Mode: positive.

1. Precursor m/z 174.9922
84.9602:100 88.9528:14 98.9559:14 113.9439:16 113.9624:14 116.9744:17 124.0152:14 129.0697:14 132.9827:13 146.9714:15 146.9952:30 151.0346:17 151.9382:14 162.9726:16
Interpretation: Likely inorganic or metal-containing ion. Estimated probability 0.65. Eluted at 0.9 min.

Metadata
Mass spectrometer: maXis
Sample metadata: run type: blank
Dataset: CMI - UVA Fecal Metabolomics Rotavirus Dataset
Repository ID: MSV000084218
